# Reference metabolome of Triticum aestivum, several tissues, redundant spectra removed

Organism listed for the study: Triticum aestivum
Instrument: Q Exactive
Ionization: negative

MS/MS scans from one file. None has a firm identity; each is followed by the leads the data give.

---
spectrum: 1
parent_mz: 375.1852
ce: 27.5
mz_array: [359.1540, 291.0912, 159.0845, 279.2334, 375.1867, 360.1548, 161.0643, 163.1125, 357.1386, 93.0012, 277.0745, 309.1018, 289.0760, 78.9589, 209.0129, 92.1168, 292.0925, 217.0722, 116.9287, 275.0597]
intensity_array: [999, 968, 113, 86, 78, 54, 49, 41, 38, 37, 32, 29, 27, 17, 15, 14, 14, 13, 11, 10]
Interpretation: Candidate ion formulas, none certain: C18H31O6S- 0.11.

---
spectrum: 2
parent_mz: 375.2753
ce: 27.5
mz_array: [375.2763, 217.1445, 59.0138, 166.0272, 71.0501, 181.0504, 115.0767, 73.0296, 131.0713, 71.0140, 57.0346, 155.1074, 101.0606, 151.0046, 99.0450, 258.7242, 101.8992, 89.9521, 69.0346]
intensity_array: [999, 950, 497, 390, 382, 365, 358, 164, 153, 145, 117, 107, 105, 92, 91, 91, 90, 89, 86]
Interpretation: Fragment formulas: 217.1445 C11H21O4-, 59.0138 C2H3O2-. Tentative composition C20H39O6-. Estimated probability 0.55.
Possible structures for C20H40O6 [M-H]- (probability): 2-(hydroxymethyl)-6-tetradecoxyoxane-3,4,5-triol, CCCCCCCCCCCCCCOC1OC(CO)C(O)C(O)C1O, p=0.29; not listed, p=0.71

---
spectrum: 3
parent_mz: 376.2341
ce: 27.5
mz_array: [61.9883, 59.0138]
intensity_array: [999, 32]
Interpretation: Tentative composition C18H34NO7-. Estimated probability 0.81.

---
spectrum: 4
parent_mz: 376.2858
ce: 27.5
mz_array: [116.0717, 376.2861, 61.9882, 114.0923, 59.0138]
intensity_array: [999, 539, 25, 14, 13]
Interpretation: Likely the lipid FA 18:3 amide of valine (C23H39NO3, [M-H]-). Estimated probability 0.75.

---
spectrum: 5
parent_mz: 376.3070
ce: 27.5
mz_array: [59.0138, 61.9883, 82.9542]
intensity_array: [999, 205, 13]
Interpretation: Tentative composition C20H42NO5-. Estimated probability 0.81.

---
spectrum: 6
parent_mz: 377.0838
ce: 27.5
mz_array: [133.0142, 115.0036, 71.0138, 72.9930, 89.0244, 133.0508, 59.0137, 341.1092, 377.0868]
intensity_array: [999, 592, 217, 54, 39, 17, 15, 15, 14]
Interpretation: By mass alone: 115.0036 C4H3O4-, 72.9930 C2HO3-, 71.0138 C3H3O2-.

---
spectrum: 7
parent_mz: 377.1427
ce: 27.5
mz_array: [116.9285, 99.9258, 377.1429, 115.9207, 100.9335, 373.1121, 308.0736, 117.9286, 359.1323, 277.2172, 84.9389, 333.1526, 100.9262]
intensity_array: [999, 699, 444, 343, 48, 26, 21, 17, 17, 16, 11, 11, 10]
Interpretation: Reads as iron adduct ion (FeC16H32NO3Cl-). Estimated probability 0.59.

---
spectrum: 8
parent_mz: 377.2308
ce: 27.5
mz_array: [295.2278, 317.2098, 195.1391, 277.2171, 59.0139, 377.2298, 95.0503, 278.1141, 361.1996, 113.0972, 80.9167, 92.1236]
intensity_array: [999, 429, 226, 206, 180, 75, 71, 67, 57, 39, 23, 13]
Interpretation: Neutral losses: C2H4O2 to 317.2098. By mass alone: 95.0503 C6H7O-, 59.0139 C2H3O2-.

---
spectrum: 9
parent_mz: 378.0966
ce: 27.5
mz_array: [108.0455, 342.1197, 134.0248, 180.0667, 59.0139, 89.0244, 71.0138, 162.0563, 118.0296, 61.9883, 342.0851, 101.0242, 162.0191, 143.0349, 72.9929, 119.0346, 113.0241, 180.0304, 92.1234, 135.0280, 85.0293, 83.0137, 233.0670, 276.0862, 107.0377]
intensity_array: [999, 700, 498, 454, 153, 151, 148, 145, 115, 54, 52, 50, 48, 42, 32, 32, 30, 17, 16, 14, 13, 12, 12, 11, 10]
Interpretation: Candidate ion formulas, none certain: C15H21ClNO8- 0.08. Neutral losses: HCl to 342.1197. By mass alone: 108.0455 C6H6NO-, 89.0244 C3H5O3-, 59.0139 C2H3O2-.

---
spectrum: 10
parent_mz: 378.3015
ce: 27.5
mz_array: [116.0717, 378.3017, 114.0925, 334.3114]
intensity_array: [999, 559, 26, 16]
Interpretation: A weak lead: FA 18:2 amide of valine, C23H41NO3, [M-H]-. Estimated probability 0.60.

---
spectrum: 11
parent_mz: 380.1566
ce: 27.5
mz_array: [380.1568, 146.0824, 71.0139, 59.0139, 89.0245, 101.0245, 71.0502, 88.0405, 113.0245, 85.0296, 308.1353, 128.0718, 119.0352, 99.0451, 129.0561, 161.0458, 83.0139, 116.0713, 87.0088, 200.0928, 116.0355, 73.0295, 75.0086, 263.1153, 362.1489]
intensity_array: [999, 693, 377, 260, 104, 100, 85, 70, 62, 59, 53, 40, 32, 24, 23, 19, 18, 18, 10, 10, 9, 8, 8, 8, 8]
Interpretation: Assigned ions: 146.0824 C6H12NO3-, 89.0245 C3H5O3-, 71.0139 C3H3O2-, 59.0139 C2H3O2-. [M-H]- of C15H27NO10; probably CC(C)(COC1OC(CO)C(O)C(O)C1O)C(O)C(=O)NCCC(=O)O or a near isomer. Likely class: Fatty Acyls. Estimated probability 0.71.
Possible structures for C15H27NO10 [M-H]- (probability): CC(C)(COC1OC(CO)C(O)C(O)C1O)C(O)C(=O)NCCC(=O)O, p=0.71; not listed, p=0.29

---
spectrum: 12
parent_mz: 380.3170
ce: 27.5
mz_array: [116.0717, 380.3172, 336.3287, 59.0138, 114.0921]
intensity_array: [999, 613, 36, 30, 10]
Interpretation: A weak lead: FA 18:1 amide of valine, C23H43NO3, [M-H]-. Estimated probability 0.56.

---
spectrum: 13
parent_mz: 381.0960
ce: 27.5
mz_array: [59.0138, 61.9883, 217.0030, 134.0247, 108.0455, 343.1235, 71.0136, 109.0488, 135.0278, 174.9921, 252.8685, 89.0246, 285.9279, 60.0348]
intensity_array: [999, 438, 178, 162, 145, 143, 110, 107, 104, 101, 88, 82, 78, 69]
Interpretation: By mass alone: 108.0455 C6H6NO-, 71.0136 C3H3O2-, 59.0138 C2H3O2-.

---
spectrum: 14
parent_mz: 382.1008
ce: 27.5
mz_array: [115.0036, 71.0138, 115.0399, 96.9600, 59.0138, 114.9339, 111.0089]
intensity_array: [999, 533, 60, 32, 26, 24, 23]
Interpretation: By mass alone: 115.0399 C5H7O3-, 115.0036 C4H3O4-, 71.0138 C3H3O2-.

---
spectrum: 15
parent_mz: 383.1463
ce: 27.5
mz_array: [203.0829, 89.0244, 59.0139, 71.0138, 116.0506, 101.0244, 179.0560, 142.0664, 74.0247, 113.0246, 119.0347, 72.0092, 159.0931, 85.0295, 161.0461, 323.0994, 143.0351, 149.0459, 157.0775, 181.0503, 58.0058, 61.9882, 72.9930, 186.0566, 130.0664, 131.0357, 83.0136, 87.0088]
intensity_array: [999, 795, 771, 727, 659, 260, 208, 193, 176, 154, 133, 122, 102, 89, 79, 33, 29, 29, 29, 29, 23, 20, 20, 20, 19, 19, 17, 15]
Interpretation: Candidate ion formulas, none certain: C17H23N2O8- 0.44. Neutral losses: C6H12O6 to 203.0829. By mass alone: 89.0244 C3H5O3-, 71.0138 C3H3O2-, 59.0139 C2H3O2-.

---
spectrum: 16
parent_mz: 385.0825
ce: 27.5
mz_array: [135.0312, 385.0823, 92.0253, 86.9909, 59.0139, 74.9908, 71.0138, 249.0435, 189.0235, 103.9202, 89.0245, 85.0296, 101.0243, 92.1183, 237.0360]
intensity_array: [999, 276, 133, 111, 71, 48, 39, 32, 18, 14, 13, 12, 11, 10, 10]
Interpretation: Candidate ion formulas, none certain: C14H17N4O7S- 0.81. Top candidate: [M-H]- of C14H18N4O7S. Under C14H17N4O7S-: fragment formulas: 135.0312 C5H3N4O-, 92.0253 C4H2N3-, 86.9909 C3H3OS-, 59.0139 C2H3O2-.

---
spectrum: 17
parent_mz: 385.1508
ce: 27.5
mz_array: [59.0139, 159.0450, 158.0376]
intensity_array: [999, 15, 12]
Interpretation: Tentative composition C18H25O9-. Estimated probability 0.68.
Possible structures for C17H24O7 [M+HCOO]- (probability): CC(=O)OCC12CC(O)C(C)=CC1OC1C(O)C(O)C2(C)C12CO2, p=0.25; not listed, p=0.75

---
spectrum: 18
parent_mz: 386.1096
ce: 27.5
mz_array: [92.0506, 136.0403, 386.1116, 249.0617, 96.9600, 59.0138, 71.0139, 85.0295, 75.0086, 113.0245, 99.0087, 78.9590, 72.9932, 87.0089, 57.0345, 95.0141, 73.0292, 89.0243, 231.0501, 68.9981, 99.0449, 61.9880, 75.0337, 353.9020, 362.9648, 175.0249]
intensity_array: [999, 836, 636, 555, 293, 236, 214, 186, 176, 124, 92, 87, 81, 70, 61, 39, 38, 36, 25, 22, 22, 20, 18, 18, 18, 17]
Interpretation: Candidate ion formulas, none certain: C16H20NO10- 0.87; C17H24NO5S2- 0.11. Top candidate: [M-H]- of C16H21NO10. Under C16H20NO10-: fragment formulas: 136.0403 C7H6NO2-, 92.0506 C6H6N-.

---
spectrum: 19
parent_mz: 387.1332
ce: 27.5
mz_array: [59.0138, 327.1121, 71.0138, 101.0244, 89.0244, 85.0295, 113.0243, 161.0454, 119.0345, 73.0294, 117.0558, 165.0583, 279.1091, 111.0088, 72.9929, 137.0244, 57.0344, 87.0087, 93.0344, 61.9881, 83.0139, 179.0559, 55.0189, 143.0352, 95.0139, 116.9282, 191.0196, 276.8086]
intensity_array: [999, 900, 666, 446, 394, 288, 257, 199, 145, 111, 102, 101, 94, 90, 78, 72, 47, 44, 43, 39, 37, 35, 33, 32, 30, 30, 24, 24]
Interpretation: Candidate ion formulas, none certain: C14H27O10S- 0.09. Neutral losses: C2H4O2 to 327.1121. By mass alone: 101.0244 C4H5O3-, 71.0138 C3H3O2-, 59.0138 C2H3O2-.
